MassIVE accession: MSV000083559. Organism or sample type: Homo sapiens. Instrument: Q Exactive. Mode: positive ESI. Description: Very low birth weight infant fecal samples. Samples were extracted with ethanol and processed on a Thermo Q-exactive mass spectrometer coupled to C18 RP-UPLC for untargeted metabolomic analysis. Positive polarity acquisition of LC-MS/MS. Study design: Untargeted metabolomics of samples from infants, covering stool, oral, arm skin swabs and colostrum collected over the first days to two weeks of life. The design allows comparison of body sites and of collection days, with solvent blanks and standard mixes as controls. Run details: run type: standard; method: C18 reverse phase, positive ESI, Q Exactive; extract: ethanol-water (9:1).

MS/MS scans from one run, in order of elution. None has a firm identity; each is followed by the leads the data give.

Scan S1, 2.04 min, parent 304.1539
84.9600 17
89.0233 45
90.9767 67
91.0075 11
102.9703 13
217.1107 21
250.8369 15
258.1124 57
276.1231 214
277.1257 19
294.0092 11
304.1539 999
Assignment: Likely formula C17H21NO4 ([M+H]+, ion C17H22NO4+).
Assigned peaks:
m/z 89.0233 C3H5O3+
m/z 258.1124 C15H16NO3+
m/z 276.1231 C15H18NO4+
m/z 304.1539 C17H22NO4+ (precursor)

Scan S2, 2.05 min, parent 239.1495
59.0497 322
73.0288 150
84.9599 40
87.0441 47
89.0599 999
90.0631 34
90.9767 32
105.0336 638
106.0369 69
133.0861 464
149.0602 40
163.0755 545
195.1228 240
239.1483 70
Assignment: [M+H]+ of C10H22O6; a weak lead is pentaethylene glycol, OCCOCCOCCOCCOCCO or something close to it. Class: Organooxygen compounds.
Ranked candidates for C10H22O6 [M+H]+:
pentaethylene glycol, OCCOCCOCCOCCOCCO (0.27)
not listed (0.73)
Assigned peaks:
m/z 59.0497 C3H7O+
m/z 73.0288 C3H5O2+
m/z 87.0441 C4H7O2+
m/z 89.0599 C4H9O2+
m/z 105.0336 C7H5O+
m/z 133.0861 C6H13O3+
m/z 195.1228 C8H19O5+
m/z 239.1483 C10H23O6+ (precursor)

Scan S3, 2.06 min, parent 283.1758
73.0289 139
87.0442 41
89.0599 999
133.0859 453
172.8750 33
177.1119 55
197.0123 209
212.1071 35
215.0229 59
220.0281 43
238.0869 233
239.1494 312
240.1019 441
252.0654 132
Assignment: [M+H]+ of C12H26O7, probably Hexaethylene glycol, OCCOCCOCCOCCOCCOCCO. Class: Organooxygen compounds. A better scan would help confirm this.
Ranked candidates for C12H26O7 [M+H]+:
Hexaethylene glycol, OCCOCCOCCOCCOCCOCCO (0.81)
not listed (0.19)
Assigned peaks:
m/z 73.0289 C3H5O2+
m/z 87.0442 C4H7O2+
m/z 89.0599 C4H9O2+ (*CCOCCO)
m/z 133.0859 C6H13O3+ (*CCOCCOCCO)
m/z 177.1119 C8H17O4+ (*CCOCCOCCOCCO)
m/z 239.1494 C10H23O6+

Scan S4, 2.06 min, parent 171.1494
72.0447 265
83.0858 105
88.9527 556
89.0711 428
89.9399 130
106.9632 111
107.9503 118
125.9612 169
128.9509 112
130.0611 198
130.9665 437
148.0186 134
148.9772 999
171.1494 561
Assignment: The ion is C9H19N2O+. A better scan would help confirm this. Some main peaks are unassigned, so the spectrum may be mixed.

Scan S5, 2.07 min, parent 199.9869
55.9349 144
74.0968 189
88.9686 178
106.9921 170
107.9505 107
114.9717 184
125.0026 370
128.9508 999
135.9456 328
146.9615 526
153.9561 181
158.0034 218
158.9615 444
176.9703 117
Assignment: Reads as inorganic or metal-containing ion.

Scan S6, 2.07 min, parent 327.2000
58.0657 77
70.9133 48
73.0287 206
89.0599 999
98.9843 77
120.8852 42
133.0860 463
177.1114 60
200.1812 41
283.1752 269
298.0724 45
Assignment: [M+H]+ of C14H30O8; best candidate, uncertain: heptaethylene glycol, OCCOCCOCCOCCOCCOCCOCCO. Class: Organooxygen compounds.
Ranked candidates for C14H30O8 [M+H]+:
heptaethylene glycol, OCCOCCOCCOCCOCCOCCOCCO (0.58)
not listed (0.42)
Assigned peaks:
m/z 73.0287 C3H5O2+
m/z 89.0599 C4H9O2+
m/z 133.0860 C6H13O3+
m/z 177.1114 C8H17O4+
m/z 283.1752 C12H27O7+

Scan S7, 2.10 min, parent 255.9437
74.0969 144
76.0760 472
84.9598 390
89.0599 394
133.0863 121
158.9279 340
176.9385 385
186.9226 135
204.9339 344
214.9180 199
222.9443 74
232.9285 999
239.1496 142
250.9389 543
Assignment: Reads as inorganic or metal-containing ion.

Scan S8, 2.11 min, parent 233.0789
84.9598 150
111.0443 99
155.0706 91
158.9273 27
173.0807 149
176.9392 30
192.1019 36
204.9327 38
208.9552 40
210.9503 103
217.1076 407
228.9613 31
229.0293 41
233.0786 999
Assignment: Reads as inorganic or metal-containing ion. A better scan would help confirm this.

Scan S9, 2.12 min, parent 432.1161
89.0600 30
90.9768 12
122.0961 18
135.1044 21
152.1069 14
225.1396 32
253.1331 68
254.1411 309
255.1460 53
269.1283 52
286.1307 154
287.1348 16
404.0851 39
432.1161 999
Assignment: Neutral losses: C2H4 to 404.0851. Small ions: 122.0961 C8H12N+, 89.0600 C4H9O2+.

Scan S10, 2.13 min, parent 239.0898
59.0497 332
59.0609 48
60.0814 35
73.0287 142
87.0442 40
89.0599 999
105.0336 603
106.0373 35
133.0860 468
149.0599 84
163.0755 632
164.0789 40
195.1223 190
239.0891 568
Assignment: [M+Na]+ of C10H16O5; best candidate, uncertain: Lactone G (AA-DEG), O=C1CCCCC(=O)OCCOCCO1. This ion alone may not settle the call.
Assigned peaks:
m/z 59.0497 C3H7O+
m/z 73.0287 C3H5O2+
m/z 87.0442 C4H7O2+
m/z 89.0599 C4H9O2+
m/z 105.0336 C7H5O+
m/z 133.0860 C6H13O3+
m/z 149.0599 C9H9O2+
m/z 163.0755 C10H11O2+
m/z 239.0891 C10H16NaO5+ (precursor)

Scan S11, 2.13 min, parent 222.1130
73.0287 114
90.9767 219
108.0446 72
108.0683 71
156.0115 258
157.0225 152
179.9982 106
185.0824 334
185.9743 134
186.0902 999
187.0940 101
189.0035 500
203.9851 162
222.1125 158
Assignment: Tentative composition C12H16NO3+.

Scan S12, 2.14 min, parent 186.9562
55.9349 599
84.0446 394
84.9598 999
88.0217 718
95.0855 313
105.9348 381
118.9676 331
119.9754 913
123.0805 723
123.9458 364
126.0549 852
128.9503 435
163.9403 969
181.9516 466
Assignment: Reads as inorganic or metal-containing ion.

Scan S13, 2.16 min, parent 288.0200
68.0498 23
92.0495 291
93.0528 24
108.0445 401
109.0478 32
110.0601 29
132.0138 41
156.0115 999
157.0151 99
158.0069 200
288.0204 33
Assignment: [M+H]+ of C10H10ClN3O3S; best candidate, uncertain: Cc1onc(NS(=O)(=O)c2ccc(N)cc2)c1Cl.
Ranked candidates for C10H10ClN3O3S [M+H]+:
Cc1onc(NS(=O)(=O)c2ccc(N)cc2)c1Cl (0.67)
not listed (0.33)
Assigned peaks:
m/z 92.0495 C6H6N+
m/z 108.0445 C6H6NO+
m/z 156.0115 C6H6NO2S+
m/z 288.0204 C10H11ClN3O3S+ (precursor)

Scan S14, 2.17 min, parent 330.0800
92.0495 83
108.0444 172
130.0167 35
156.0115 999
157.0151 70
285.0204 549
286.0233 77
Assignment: Small ions: 108.0444 C6H6NO+, 92.0495 C6H6N+.

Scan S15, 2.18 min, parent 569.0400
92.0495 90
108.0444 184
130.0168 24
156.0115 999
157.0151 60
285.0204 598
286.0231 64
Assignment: Small ions: 108.0444 C6H6NO+, 92.0495 C6H6N+.

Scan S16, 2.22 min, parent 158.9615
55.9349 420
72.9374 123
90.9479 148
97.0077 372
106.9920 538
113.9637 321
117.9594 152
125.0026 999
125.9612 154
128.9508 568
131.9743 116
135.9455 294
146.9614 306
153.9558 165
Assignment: Reads as inorganic or metal-containing ion.

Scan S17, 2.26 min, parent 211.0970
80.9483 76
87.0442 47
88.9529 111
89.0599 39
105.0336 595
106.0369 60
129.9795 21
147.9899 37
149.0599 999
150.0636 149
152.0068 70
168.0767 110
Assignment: [M+H]+ of C11H14O4; best candidate, uncertain: 2-(2-Hydroxyethoxy)ethyl benzoate, O=C(OCCOCCO)c1ccccc1. Class: Benzene and substituted derivatives.
Ranked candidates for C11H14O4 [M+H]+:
2-(2-Hydroxyethoxy)ethyl benzoate, O=C(OCCOCCO)c1ccccc1 (0.57)
not listed (0.43)
Assigned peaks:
m/z 87.0442 C4H7O2+
m/z 105.0336 C7H5O+
m/z 149.0599 C9H9O2+

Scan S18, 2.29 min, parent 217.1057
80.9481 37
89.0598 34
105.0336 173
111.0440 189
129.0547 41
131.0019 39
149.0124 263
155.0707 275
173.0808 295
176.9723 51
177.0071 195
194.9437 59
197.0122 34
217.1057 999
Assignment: Tentative composition C9H14N4NaO+. A better scan would help confirm this.

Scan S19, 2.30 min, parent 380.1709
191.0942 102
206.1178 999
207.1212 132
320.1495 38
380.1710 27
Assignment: Likely formula C19H25NO7 ([M+H]+, ion C19H26NO7+).
Assigned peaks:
m/z 191.0942 C11H13NO2+•
m/z 206.1178 C12H16NO2+
m/z 380.1710 C19H26NO7+ (precursor)

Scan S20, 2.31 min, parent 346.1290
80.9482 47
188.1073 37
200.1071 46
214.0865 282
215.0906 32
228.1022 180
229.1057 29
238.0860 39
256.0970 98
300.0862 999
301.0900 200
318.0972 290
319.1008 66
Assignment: The ion is C18H20NO6+. A better scan would help confirm this.
Assigned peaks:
m/z 200.1071 C13H14NO+
m/z 214.0865 C13H12NO2+
m/z 228.1022 C14H14NO2+
m/z 256.0970 C15H14NO3+
m/z 300.0862 C16H14NO5+
m/z 318.0972 C16H16NO6+

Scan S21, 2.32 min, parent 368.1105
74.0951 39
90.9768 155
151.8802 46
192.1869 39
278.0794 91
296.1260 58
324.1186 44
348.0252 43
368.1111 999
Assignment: The ion is C18H19NNaO6+. This ion alone may not settle the call.

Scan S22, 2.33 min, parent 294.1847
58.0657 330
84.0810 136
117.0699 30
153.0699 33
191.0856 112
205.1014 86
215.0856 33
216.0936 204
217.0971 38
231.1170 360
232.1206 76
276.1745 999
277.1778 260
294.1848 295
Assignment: [M+H]+ of C20H23NO, probably E-10-Hydroxyamitriptyline, CN(C)CCC=C1c2ccccc2CC(O)c2ccccc21. Class: Dibenzocycloheptenes.
Ranked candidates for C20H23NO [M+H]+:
E-10-Hydroxyamitriptyline, CN(C)CCC=C1c2ccccc2CC(O)c2ccccc21 (0.73)
CN(C)CCCC1(O)c2ccccc2C=Cc2ccccc21 (0.05)
not listed (0.22)
Assigned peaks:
m/z 58.0657 C3H8N+ dimethyliminium
m/z 84.0810 C5H10N+
m/z 191.0856 C15H11+
m/z 205.1014 C16H13+
m/z 216.0936 C17H12+•
m/z 231.1170 C18H15+
m/z 276.1745 C20H22N+
m/z 294.1848 C20H24NO+ (precursor)

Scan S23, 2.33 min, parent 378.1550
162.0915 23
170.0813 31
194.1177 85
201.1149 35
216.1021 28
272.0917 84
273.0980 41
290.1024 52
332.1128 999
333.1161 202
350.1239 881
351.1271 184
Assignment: Tentative composition C19H24NO7+.
Assigned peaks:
m/z 194.1177 C11H16NO2+
m/z 272.0917 C15H14NO4+
m/z 290.1024 C15H16NO5+
m/z 332.1128 C17H18NO6+
m/z 350.1239 C17H20NO7+

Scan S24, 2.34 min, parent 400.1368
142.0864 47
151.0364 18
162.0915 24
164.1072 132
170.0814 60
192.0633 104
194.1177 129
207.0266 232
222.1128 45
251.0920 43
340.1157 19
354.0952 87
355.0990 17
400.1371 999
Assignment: Tentative composition C19H23NNaO7+. This ion alone may not settle the call.
Assigned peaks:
m/z 142.0864 C7H12NO2+
m/z 151.0364 C6H8NaO3+
m/z 162.0915 C10H12NO+
m/z 164.1072 C10H14NO+
m/z 170.0814 C8H12NO3+
m/z 192.0633 C8H11NNaO3+
m/z 194.1177 C11H16NO2+
m/z 207.0266 C8H8NaO5+
m/z 222.1128 C12H16NO3+
m/z 251.0920 C13H15O5+
m/z 340.1157 C17H19NNaO5+
m/z 354.0952 C17H17NNaO6+
m/z 400.1371 C19H23NNaO7+ (precursor)

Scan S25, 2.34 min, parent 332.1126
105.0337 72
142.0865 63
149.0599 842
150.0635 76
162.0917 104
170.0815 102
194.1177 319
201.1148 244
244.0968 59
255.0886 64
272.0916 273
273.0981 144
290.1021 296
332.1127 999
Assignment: Tentative composition C17H18NO6+. A better scan would help confirm this.
Assigned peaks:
m/z 105.0337 C7H5O+
m/z 142.0865 C7H12NO2+
m/z 149.0599 C9H9O2+
m/z 162.0917 C10H12NO+
m/z 170.0815 C8H12NO3+
m/z 201.1148 C13H15NO+•
m/z 244.0968 C14H14NO3+
m/z 272.0916 C15H14NO4+
m/z 290.1021 C15H16NO5+
m/z 332.1127 C17H18NO6+ (precursor)

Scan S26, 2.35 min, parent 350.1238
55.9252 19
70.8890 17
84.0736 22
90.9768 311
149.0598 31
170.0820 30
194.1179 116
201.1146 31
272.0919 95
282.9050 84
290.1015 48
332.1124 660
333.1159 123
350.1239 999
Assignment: Tentative composition C17H20NO7+. This ion alone may not settle the call.
Assigned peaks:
m/z 149.0598 C9H9O2+
m/z 170.0820 C8H12NO3+
m/z 194.1179 C11H16NO2+
m/z 272.0919 C15H14NO4+
m/z 290.1015 C15H16NO5+
m/z 332.1124 C17H18NO6+
m/z 350.1239 C17H20NO7+ (precursor)

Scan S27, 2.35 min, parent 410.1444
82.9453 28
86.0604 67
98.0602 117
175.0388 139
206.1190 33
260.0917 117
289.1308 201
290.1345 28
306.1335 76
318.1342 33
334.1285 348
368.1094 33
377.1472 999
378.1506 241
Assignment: Formula candidates: C19H24NO9+, score 0.77. If C19H24NO9+: fragments: 334.1285 C17H20NO6+, 306.1335 C16H20NO5+, 260.0917 C14H14NO4+, 175.0388 C10H7O3+.

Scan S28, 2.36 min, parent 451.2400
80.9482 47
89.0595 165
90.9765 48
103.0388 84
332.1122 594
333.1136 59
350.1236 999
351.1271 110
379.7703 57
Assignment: Small ions: 103.0388 C4H7O3+, 89.0595 C4H9O2+. Often a marker: 89.0595 (polyethylene glycol unit); isomers are possible.

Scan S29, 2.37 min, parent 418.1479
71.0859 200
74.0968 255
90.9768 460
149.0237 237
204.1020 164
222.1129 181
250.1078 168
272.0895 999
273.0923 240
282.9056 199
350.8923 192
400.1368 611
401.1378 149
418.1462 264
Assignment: Likely formula C19H25NO8 ([M+Na]+, ion C19H25NNaO8+). This ion alone may not settle the call.
Assigned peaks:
m/z 71.0859 C5H11+
m/z 74.0968 C4H12N+
m/z 149.0237 C8H5O3+
m/z 204.1020 C12H14NO2+
m/z 222.1129 C12H16NO3+
m/z 250.1078 C13H16NO4+
m/z 272.0895 C13H15NNaO4+
m/z 400.1368 C19H23NNaO7+
m/z 418.1462 C19H25NNaO8+ (precursor)
